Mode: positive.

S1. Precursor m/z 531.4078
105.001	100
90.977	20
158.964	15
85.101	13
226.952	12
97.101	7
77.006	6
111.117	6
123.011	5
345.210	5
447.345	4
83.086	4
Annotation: Likely CCCCCCCCCCCCOC(=O)CCSCCC(=O)OCCCCCCC(O)CCCCC or a close isomer (C30H58O5S, [M+H]+). Class: Carboxylic acids and derivatives. (p = 0.89). Retention 402 s.
Assigned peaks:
- m/z 77.006 C2H5OS+
- m/z 85.101 C6H13+
- m/z 97.101 C7H13+
- m/z 105.001 C3H5O2S+
- m/z 111.117 C8H15+
- m/z 123.011 C3H7O3S+
- m/z 345.210 C18H33O4S+
Ranked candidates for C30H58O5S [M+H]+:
- 20% Didodecyl 3,3'-sulphinylbispropionate, CCCCCCCCCCCCOC(=O)CC[S+]([O-])CCC(=O)OCCCCCCCCCCCC
- 7% CCCCCCCCCCCCOC(=O)CCSCC(O)C(=O)OCCCCCCCCCCCC
- 6% CCCCCCCCCCCCOC(=O)CCSCCC(=O)OCCCCCCCCCCCCO (in silico)
- 5% CCCCCCCCCCCCOC(=O)CCSCCC(=O)OCCCCCCC(O)CCCCC
- 62% none of these

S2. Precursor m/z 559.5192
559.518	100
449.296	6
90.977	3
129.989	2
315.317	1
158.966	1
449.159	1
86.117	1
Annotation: Ion formula probably C36H67N2O2+. This scan alone may not settle the call. Retention 405 s.

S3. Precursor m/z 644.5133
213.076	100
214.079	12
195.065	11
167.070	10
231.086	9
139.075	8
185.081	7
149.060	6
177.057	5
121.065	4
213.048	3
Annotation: C36H70NO8+; most likely C36H66O8 as [M+NH4]+. No structure assigned. (p = 0.78). Retention 399 s.
Assigned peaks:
- m/z 121.065 C8H9O+
- m/z 139.075 C8H11O2+
- m/z 149.060 C9H9O2+
- m/z 167.070 C9H11O3+
- m/z 185.081 C9H13O4+
- m/z 195.065 C10H11O4+
- m/z 213.076 C10H13O5+
- m/z 231.086 C10H15O6+

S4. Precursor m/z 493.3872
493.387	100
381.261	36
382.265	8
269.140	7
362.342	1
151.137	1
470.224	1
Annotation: Ion formula probably C28H54NaO5+. This scan alone may not settle the call. (p = 0.81). Retention 409 s.
Assigned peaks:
- m/z 381.261 C20H38NaO5+
- m/z 493.387 precursor
Ranked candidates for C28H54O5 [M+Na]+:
- 10% hexadecyl 2-(2-octan-4-yloxy-2-oxoethoxy)acetate, CCCCCCCCCCCCCCCCOC(=O)COCC(=O)OC(CCC)CCCC
- 90% none of these

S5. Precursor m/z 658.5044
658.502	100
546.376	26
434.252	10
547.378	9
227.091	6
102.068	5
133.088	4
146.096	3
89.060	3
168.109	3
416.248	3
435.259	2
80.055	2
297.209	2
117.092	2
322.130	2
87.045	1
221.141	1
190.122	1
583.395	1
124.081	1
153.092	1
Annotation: Unassigned. Retention 407 s.

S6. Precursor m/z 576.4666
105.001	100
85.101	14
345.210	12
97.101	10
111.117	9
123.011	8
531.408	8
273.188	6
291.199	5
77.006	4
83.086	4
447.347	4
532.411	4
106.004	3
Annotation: C32H66NO5S+; most likely C32H62O5S as [M+NH4]+. No structure assigned. (p = 0.81). Retention 395 s.
Assigned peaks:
- m/z 77.006 C2H5OS+
- m/z 85.101 C6H13+
- m/z 97.101 C7H13+
- m/z 105.001 C3H5O2S+
- m/z 111.117 C8H15+
- m/z 123.011 C3H7O3S+
- m/z 273.188 C15H29O2S+
- m/z 291.199 C15H31O3S+
- m/z 531.408 C30H59O5S+ (C2H7N lost)
Ranked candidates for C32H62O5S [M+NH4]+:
- 19% CCCCCCCCCCCCCCOC(=O)CCS(=O)CCC(=O)OCCCCCCCCCCCC (in silico)
- 81% none of these

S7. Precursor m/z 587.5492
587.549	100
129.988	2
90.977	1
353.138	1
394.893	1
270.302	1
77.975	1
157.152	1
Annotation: Ion formula probably C36H72N2NaO2+. Another ion of the same compound would help confirm this. Retention 405 s.

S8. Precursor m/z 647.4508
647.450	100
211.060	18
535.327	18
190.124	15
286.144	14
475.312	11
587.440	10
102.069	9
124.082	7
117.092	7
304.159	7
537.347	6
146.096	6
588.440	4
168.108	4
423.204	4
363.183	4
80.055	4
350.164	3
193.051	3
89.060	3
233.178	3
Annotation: Ion formula C36H64NaO8+; adduct and structure open. This scan alone may not settle the call. Retention 402 s.

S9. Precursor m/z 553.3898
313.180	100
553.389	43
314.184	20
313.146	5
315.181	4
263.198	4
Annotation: C30H58NaO5S+; most likely C30H58O5S as [M+Na]+. No structure assigned. (p = 0.71). Retention 402 s.
Assigned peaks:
- m/z 313.146 C14H26NaO4S+
- m/z 313.180 C15H30NaO3S+
- m/z 553.389 precursor
Ranked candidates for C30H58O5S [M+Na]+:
- 37% Didodecyl 3,3'-sulphinylbispropionate, CCCCCCCCCCCCOC(=O)CC[S+]([O-])CCC(=O)OCCCCCCCCCCCC
- 63% none of these

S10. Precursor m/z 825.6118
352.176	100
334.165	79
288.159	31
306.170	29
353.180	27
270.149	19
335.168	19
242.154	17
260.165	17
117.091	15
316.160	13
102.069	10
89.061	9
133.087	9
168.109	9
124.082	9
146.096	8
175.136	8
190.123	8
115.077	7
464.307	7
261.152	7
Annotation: Unassigned. Retention 393 s.

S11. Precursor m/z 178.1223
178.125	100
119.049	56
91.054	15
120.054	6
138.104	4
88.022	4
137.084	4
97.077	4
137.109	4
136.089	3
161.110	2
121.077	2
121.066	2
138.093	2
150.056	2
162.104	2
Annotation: Candidate ion formulas, none certain: C11H16NO+ (score 0.64, explains 52%). If right, neutral C11H15NO, [M+H]+. Assuming C11H16NO+: assigned ions: 119.049 C8H7O+, 91.054 C7H7+. Neutral losses: C3H9N to 119.049. Retention 403 s.

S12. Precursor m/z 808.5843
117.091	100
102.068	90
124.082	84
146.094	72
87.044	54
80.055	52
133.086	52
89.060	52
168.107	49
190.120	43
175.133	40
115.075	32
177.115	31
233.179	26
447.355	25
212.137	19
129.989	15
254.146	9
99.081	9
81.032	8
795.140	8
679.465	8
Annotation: Unknown. Retention 395 s.

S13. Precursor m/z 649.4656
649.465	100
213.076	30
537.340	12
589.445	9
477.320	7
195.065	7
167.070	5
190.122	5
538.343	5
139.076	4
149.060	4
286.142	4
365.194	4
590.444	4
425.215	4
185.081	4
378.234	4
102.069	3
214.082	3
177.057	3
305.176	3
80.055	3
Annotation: C36H66NaO8+; most likely C36H66O8 as [M+Na]+. No structure assigned. Class: Carboxylic acids and derivatives. This scan alone may not settle the call. (p = 0.83). Retention 398 s.
Assigned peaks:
- m/z 139.076 C8H11O2+
- m/z 149.060 C9H9O2+
- m/z 167.070 C9H11O3+
- m/z 185.081 C9H13O4+
- m/z 195.065 C10H11O4+
- m/z 213.076 C10H13O5+
- m/z 286.142 C14H22O6+•
- m/z 305.176 C18H25O4+
- m/z 365.194 C18H30NaO6+
- m/z 425.215 C20H34NaO8+
- m/z 477.320 C26H46NaO6+
- m/z 537.340 C28H50NaO8+
- m/z 589.445 C34H62NaO6+ (C2H4O2 lost)
- m/z 649.465 precursor

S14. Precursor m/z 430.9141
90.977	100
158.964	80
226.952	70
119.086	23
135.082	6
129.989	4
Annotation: Reads as salt cluster ion (C6H6O12Na7+). (p = 0.84). Retention 402 s.

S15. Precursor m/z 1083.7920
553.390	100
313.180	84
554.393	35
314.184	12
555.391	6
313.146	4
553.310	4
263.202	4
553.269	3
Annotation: Ion formula probably C60H116NaO10S2+. Another ion of the same compound would help confirm this. Some main peaks are unassigned, so the spectrum may be mixed. Retention 396 s.

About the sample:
Source: Zea mays with Bacillus subtilis
Instrument: Q-Exactive
Preparation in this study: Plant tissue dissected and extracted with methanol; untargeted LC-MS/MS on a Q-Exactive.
Material: corn plant tissue
Extract: methanol
Treatment: Bacillus subtilis inoculation
Title: Corn-Bacillus Interaction V
MassIVE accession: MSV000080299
